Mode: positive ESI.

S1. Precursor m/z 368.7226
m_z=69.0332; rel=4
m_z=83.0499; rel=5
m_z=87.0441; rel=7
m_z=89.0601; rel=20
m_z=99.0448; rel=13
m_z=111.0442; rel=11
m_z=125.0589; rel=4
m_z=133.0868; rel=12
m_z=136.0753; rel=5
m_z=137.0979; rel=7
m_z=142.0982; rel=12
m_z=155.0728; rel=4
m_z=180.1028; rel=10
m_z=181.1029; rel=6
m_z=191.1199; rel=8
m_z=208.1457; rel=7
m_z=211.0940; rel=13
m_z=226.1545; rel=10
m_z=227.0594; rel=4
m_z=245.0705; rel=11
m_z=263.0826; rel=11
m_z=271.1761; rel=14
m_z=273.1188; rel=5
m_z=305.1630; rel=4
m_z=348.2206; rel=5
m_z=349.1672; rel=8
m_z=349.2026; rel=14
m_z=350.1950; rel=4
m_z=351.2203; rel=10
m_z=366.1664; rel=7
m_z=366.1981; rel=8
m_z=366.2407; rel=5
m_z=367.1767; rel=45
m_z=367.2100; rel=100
Fragments with one fitting formula: 89.0601 C4H9O2+, 87.0441 C4H7O2+. Formula: undetermined. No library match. Observed at 3.5 min.

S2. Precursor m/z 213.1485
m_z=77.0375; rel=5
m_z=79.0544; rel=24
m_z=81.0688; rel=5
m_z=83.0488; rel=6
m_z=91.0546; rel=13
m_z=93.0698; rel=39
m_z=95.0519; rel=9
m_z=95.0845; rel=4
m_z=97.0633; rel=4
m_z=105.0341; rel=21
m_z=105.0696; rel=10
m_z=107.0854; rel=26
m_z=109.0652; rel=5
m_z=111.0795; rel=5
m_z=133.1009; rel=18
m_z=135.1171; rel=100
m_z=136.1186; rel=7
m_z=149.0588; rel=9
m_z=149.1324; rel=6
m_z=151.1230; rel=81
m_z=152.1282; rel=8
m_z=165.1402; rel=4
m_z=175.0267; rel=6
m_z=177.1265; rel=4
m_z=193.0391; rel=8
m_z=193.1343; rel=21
Ion formula probably C12H21O3+. Estimated probability 0.54. Observed at 3.0 min.
Assigned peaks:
m/z 77.0375 C6H5+ (loss of C6H16O3)
m/z 79.0544 C6H7+ (loss of C6H14O3)
m/z 81.0688 C6H9+ (loss of C6H12O3)
m/z 83.0488 C5H7O+ (loss of C7H14O2)
m/z 91.0546 C7H7+ (loss of C5H14O3)
m/z 93.0698 C7H9+ (loss of C5H12O3)
m/z 95.0845 C7H11+ (loss of C5H10O3)
m/z 97.0633 C6H9O+ (loss of C6H12O2)
m/z 105.0341 C7H5O+ (loss of C5H16O2)
m/z 105.0696 C8H9+ (loss of C4H12O3)
m/z 107.0854 C8H11+ (loss of C4H10O3)
m/z 109.0652 C7H9O+ (loss of C5H12O2)
m/z 111.0795 C7H11O+ (loss of C5H10O2)
m/z 133.1009 C10H13+ (loss of C2H8O3)
m/z 135.1171 C10H15+ (loss of C2H6O3)
m/z 149.1324 C11H17+ (loss of CH2O2 + H2O)
m/z 177.1265 C12H17O+ (loss of 2 H2O)

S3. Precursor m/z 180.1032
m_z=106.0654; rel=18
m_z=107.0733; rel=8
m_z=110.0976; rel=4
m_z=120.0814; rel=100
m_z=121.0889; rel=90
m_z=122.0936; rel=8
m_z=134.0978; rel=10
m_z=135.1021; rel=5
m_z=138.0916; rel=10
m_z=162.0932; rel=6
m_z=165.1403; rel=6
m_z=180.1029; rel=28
Ion C10H14NO2+, likely [M+H]+ of C10H13NO2; structure open. Class: Pyridines and derivatives. Estimated probability 0.79. Observed at 3.6 min.
Assigned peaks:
m/z 106.0654 C7H8N+ (loss of C3H6O2)
m/z 110.0976 C7H12N+ (loss of C3H2O2)
m/z 120.0814 C8H10N+ (loss of C2H4O2)
m/z 134.0978 C9H12N+ (loss of CH2O2)
m/z 138.0916 C8H12NO+ (loss of C2H2O)
m/z 180.1029 precursor

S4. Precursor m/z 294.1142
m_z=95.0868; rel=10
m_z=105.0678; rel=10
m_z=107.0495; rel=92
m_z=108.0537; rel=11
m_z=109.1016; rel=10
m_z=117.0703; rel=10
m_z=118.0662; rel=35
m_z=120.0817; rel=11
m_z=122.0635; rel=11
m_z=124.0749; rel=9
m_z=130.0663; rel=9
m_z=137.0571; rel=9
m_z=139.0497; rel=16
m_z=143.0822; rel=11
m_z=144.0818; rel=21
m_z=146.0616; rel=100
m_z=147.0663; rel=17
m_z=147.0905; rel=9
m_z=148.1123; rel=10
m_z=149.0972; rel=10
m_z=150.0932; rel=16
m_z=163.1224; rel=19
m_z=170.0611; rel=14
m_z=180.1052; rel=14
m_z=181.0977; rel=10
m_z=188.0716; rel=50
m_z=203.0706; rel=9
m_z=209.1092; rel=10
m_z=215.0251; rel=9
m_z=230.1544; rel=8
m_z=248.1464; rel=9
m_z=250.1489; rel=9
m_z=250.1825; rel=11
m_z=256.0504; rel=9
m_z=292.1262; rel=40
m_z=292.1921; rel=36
Ion formula probably C18H16NO3+. This ion alone may not settle the call. Estimated probability 0.77. Observed at 3.5 min.
Assigned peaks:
m/z 107.0495 C7H7O+ (loss of C11H9NO2)
m/z 117.0703 C9H9+ (loss of C9H7NO3)
m/z 118.0662 C8H8N+ (loss of C10H8O3)
m/z 120.0817 C8H10N+ (loss of C10H6O3)
m/z 124.0749 C7H10NO+ (loss of C11H6O2)
m/z 130.0663 C9H8N+ (loss of C9H8O3)
m/z 144.0818 C10H10N+ (loss of C8H6O3)
m/z 146.0616 C9H8NO+ (loss of C9H8O2)
m/z 170.0611 C11H8NO+ (loss of C7H8O2)
m/z 188.0716 C11H10NO2+ (loss of C7H6O)
m/z 203.0706 C12H11O3+ (loss of C6H5N)

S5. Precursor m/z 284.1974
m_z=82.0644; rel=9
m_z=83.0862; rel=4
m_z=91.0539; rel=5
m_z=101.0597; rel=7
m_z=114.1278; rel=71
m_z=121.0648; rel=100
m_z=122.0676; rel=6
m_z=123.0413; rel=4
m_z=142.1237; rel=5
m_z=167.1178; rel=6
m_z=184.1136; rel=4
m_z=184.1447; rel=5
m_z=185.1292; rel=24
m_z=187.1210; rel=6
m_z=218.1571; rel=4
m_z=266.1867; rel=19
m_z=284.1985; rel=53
Ion C14H26N3O3+, likely [M+H]+ of C14H25N3O3; structure open. This scan alone may not settle the call. Estimated probability 0.77. Observed at 3.3 min.
Assigned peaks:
m/z 82.0644 C5H8N+
m/z 83.0862 C6H11+
m/z 91.0539 C7H7+ (loss of C7H19N3O3)
m/z 101.0597 C5H9O2+ (loss of C9H17N3O)
m/z 114.1278 C7H16N+ (loss of C7H10N2O3)
m/z 121.0648 C8H9O+ (loss of C6H17N3O2)
m/z 142.1237 C8H16NO+ (loss of C6H10N2O2)
m/z 167.1178 C9H15N2O+ (loss of C5H11NO2)
m/z 184.1136 C13H14N+ (loss of CH12N2O3)
m/z 184.1447 C9H18N3O+ (loss of C5H8O2)
m/z 185.1292 C9H17N2O2+ (loss of C5H9NO)
m/z 187.1210 C12H15N2+ (loss of C2H11NO3)
m/z 266.1867 C14H24N3O2+ (loss of H2O)
m/z 284.1985 precursor

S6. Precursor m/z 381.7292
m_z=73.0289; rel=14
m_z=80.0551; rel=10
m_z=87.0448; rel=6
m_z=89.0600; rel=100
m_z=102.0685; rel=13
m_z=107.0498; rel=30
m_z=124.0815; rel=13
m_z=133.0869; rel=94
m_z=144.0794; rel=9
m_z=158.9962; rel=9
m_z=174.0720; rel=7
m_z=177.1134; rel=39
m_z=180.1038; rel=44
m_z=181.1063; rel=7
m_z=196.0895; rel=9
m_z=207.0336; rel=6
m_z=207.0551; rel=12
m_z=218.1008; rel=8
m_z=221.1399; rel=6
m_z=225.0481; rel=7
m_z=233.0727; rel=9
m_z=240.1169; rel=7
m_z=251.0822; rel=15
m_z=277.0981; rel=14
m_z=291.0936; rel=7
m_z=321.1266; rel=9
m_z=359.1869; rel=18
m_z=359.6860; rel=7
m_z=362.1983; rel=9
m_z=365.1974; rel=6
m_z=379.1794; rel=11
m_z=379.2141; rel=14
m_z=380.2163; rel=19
Fragments with one fitting formula: 89.0600 C4H9O2+, 87.0448 C4H7O2+, 73.0289 C3H5O2+. Formula: undetermined. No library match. Observed at 3.6 min.

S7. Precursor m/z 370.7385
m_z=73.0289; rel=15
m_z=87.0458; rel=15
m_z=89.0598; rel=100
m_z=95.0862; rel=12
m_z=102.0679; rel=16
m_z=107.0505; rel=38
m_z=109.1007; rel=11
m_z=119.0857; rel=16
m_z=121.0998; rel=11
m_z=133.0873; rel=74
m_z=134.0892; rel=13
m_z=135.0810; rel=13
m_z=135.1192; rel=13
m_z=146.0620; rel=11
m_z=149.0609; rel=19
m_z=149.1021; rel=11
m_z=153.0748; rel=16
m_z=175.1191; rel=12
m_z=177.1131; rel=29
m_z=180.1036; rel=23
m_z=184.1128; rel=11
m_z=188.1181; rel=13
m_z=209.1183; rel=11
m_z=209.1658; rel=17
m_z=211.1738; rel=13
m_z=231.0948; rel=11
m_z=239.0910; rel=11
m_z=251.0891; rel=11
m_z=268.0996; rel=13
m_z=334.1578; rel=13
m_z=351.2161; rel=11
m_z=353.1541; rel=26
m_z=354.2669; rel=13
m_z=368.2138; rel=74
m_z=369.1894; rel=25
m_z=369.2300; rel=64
Fragments with one fitting formula: 95.0862 C7H11+, 89.0598 C4H9O2+, 73.0289 C3H5O2+. Formula: undetermined. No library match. Observed at 3.6 min.

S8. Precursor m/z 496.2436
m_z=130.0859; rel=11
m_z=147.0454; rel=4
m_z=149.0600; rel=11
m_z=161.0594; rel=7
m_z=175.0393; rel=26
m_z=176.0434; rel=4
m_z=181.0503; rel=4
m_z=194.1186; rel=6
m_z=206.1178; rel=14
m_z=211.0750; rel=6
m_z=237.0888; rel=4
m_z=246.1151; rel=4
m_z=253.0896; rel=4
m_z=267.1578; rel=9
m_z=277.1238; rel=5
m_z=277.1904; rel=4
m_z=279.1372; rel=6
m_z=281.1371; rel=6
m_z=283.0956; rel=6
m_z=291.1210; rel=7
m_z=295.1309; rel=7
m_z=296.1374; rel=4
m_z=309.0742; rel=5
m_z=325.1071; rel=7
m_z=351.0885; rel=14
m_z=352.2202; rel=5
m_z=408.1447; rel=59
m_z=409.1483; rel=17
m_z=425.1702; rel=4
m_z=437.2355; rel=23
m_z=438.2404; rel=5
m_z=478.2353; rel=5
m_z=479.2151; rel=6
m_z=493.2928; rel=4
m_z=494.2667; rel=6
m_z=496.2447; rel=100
Ion formula probably C27H34N3O6+. The call may need more than this one scan. Estimated probability 0.67. Observed at 3.1 min.
Assigned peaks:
m/z 130.0859 C6H12NO2+
m/z 147.0454 C9H7O2+
m/z 149.0600 C9H9O2+
m/z 161.0594 C10H9O2+
m/z 175.0393 C10H7O3+
m/z 181.0503 C9H9O4+
m/z 194.1186 C11H16NO2+
m/z 206.1178 C12H16NO2+
m/z 211.0750 C14H11O2+
m/z 277.1238 C19H17O2+
m/z 277.1904 C16H25N2O2+
m/z 279.1372 C19H19O2+
m/z 281.1371 C15H21O5+
m/z 283.0956 C17H15O4+
m/z 291.1210 C16H19O5+
m/z 296.1374 C17H18N3O2+
m/z 309.0742 C18H13O5+ (loss of C9H21N3O)
m/z 325.1071 C19H17O5+ (loss of C8H17N3O)
m/z 351.0885 C20H15O6+ (loss of C7H19N3)
m/z 408.1447 C23H22NO6+ (loss of C4H12N2)
m/z 425.1702 C23H25N2O6+ (loss of C4H9N)
m/z 478.2353 C27H32N3O5+ (loss of H2O)
m/z 479.2151 C27H31N2O6+ (loss of NH3)
m/z 496.2447 precursor

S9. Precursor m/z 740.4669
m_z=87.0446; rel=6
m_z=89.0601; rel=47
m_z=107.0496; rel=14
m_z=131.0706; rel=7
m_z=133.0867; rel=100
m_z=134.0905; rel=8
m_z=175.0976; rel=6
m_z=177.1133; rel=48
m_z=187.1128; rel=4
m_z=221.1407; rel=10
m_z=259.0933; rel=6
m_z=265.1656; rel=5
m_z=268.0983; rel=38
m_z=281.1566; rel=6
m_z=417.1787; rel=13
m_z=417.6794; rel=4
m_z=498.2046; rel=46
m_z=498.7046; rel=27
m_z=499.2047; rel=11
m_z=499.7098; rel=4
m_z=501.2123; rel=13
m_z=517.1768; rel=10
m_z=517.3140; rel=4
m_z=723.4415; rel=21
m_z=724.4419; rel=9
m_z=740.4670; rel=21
The ion is C32H70NO17+. This scan alone may not settle the call. Estimated probability 0.92. Observed at 3.6 min.
Assigned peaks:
m/z 87.0446 C4H7O2+
m/z 89.0601 C4H9O2+
m/z 107.0496 C7H7O+
m/z 131.0706 C6H11O3+
m/z 133.0867 C6H13O3+
m/z 175.0976 C8H15O4+
m/z 177.1133 C8H17O4+
m/z 187.1128 C13H15O+
m/z 265.1656 C12H25O6+
m/z 268.0983 C16H14NO3+
m/z 281.1566 C12H25O7+
m/z 498.2046 C16H36NO16+
m/z 723.4415 C32H67O17+ (loss of NH3)
m/z 740.4670 precursor

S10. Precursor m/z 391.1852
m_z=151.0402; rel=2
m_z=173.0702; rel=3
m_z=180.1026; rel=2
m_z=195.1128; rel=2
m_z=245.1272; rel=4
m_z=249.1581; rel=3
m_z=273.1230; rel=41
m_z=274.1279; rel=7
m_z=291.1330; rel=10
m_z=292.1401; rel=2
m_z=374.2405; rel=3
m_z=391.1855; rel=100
Candidate ion formulas, none certain: C20H27N2O6+ (score 0.37, explains 88%). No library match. Observed at 2.9 min.

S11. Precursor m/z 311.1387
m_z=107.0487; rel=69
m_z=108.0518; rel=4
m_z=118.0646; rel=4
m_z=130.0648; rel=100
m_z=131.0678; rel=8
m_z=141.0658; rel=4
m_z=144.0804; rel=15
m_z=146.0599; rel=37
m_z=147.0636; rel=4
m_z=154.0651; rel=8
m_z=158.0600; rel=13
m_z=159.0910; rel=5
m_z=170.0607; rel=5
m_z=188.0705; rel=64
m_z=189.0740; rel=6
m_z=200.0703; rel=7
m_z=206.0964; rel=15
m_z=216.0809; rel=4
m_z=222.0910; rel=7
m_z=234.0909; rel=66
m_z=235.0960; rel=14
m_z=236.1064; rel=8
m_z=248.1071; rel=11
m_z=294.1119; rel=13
[M+H]+ of C18H18N2O3; a weak lead is O=C(O)C(Cc1c[nH]c2ccccc12)NCc1ccc(O)cc1 or something close to it. Estimated probability 0.51. Observed at 2.9 min.
Ranked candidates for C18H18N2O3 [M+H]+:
O=C(O)C(Cc1c[nH]c2ccccc12)NCc1ccc(O)cc1: 28%
O=C(O)C(Cc1c[nH]c2ccccc12)NCc1ccccc1O: 4%
something else: 68%
Assigned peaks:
m/z 107.0487 C7H7O+
m/z 118.0646 C8H8N+ (loss of C10H11NO3)
m/z 130.0648 C9H8N+ (loss of C9H11NO3)
m/z 141.0658 C6H9N2O2+ (loss of C12H10O)
m/z 144.0804 C10H10N+ (loss of C8H9NO3)
m/z 146.0599 C9H8NO+ (loss of C9H11NO2)
m/z 154.0651 C11H8N+ (loss of C7H11NO3)
m/z 158.0600 C10H8NO+ (loss of C8H11NO2)
m/z 159.0910 C10H11N2+ (loss of C8H8O3)
m/z 170.0607 C11H8NO+ (loss of C7H11NO2)
m/z 188.0705 C11H10NO2+ (loss of C7H9NO)
m/z 200.0703 C12H10NO2+ (loss of C6H9NO)
m/z 206.0964 C15H12N+ (loss of C3H7NO3)
m/z 216.0809 C16H10N+ (loss of C2H9NO3)
m/z 222.0910 C15H12NO+ (loss of C3H7NO2)
m/z 234.0909 C16H12NO+ (loss of C2H7NO2)
m/z 236.1064 C16H14NO+ (loss of C2H5NO2)
m/z 248.1071 C17H14NO+ (loss of CH5NO2)
m/z 294.1119 C18H16NO3+ (loss of NH3)

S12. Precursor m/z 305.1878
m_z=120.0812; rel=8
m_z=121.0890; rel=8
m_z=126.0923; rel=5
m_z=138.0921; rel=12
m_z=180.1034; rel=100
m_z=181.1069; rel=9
The ion is C17H25N2O3+. This scan alone may not settle the call. Estimated probability 0.92. Observed at 3.5 min.
Assigned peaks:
m/z 120.0812 C8H10N+ (loss of C9H15NO3)
m/z 126.0923 C7H12NO+ (loss of C10H13NO2)
m/z 138.0921 C8H12NO+ (loss of C9H13NO2)
m/z 180.1034 C10H14NO2+ (loss of C7H11NO)

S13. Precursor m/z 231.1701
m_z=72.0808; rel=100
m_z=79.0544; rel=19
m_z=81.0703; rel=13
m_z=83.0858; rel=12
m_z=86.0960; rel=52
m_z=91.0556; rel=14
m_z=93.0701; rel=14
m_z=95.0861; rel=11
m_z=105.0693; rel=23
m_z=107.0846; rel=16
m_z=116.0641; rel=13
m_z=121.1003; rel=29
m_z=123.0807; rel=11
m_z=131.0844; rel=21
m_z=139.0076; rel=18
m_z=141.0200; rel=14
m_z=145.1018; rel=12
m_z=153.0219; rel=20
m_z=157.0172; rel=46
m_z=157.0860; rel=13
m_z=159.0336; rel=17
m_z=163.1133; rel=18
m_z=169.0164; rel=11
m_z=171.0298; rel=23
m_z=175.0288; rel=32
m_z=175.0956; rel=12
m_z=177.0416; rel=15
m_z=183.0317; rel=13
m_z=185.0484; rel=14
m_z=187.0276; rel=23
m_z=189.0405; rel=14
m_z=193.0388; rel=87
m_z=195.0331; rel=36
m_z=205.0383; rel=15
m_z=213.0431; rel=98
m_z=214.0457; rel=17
Ion formula probably C11H23N2O3+. This scan alone may not settle the call. Some main peaks are unassigned, so the spectrum may be mixed. Observed at 2.9 min.

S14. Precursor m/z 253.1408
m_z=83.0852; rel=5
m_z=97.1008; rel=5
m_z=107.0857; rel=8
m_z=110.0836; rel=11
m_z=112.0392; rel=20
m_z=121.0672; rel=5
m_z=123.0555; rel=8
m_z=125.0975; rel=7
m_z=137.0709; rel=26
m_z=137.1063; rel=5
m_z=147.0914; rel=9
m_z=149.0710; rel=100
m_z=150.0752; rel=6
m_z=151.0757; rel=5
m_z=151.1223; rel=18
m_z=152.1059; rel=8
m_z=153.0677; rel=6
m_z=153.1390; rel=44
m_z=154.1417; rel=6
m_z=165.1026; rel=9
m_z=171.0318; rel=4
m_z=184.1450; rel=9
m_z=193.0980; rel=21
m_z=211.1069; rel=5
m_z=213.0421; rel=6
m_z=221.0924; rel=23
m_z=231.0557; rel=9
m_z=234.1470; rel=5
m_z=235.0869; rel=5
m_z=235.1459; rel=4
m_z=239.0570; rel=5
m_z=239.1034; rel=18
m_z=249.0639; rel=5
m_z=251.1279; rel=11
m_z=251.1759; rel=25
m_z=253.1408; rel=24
Fragments with one fitting formula: 125.0975 C8H13O+, 97.1008 C7H13+. Formula: undetermined. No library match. Observed at 3.0 min.

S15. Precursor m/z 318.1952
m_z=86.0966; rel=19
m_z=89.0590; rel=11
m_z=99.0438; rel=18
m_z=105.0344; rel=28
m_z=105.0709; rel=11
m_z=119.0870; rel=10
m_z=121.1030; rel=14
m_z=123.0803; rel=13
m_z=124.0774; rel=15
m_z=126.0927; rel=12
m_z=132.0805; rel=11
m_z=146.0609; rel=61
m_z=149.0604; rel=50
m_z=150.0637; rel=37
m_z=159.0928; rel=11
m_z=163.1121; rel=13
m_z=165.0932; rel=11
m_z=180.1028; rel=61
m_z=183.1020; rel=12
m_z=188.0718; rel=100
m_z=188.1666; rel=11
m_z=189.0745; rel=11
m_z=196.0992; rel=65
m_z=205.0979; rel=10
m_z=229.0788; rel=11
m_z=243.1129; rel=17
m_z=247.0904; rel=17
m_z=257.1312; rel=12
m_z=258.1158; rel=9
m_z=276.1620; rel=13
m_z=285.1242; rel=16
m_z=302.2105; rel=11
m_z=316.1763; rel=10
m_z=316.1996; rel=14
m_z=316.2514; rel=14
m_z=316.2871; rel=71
Fragments with one fitting formula: 126.0927 C7H12NO+, 124.0774 C7H10NO+, 89.0590 C4H9O2+, 86.0966 C5H12N+. Formula: undetermined. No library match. Observed at 3.5 min.

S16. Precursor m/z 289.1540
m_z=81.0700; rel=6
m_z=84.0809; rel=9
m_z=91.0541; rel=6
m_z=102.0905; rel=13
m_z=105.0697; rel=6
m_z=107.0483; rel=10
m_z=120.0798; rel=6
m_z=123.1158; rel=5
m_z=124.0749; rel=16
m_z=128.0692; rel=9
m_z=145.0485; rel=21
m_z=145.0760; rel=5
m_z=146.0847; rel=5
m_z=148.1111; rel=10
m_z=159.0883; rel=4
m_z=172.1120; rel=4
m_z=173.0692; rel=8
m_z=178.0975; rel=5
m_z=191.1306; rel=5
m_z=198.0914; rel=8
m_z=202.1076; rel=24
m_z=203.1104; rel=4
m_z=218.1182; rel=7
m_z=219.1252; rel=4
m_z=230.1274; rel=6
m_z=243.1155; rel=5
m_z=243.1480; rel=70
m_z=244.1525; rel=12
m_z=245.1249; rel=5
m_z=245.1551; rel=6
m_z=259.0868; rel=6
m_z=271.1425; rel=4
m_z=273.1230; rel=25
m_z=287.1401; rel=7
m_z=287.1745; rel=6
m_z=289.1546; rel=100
Ion C16H21N2O3+, likely [M+H]+ of C16H20N2O3; structure open. Estimated probability 0.80. Observed at 2.9 min.
Assigned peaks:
m/z 81.0700 C6H9+
m/z 84.0809 C5H10N+
m/z 91.0541 C7H7+ (loss of C9H14N2O3)
m/z 102.0905 C5H12NO+ (loss of C11H9NO2)
m/z 105.0697 C8H9+ (loss of C8H12N2O3)
m/z 107.0483 C7H7O+ (loss of C9H14N2O2)
m/z 120.0798 C8H10N+ (loss of C8H11NO3)
m/z 123.1158 C9H15+ (loss of C7H6N2O3)
m/z 124.0749 C7H10NO+ (loss of C9H11NO2)
m/z 128.0692 C6H10NO2+ (loss of C10H11NO)
m/z 145.0760 C9H9N2+ (loss of C7H12O3)
m/z 148.1111 C10H14N+ (loss of C6H7NO3)
m/z 172.1120 C12H14N+ (loss of C4H7NO3)
m/z 173.0692 C10H9N2O+ (loss of C6H12O2)
m/z 198.0914 C13H12NO+ (loss of C3H9NO2)
m/z 218.1182 C13H16NO2+ (loss of C3H5NO)
m/z 243.1480 C15H19N2O+ (loss of CH2O2)
m/z 271.1425 C16H19N2O2+ (loss of H2O)
m/z 273.1230 C15H17N2O3+ (loss of CH4)
m/z 289.1546 precursor

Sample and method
Sample origin: Homo sapiens
Instrument: impact
Clinical group: type 1 diabetes
Method: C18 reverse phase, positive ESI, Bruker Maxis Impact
Extract: methanol-water (1:1)
Material: feces
Dataset: SEED Grants - - Fecal
Tags: GNPS, SEED Grants, Metabolomics, Fecal
Accession: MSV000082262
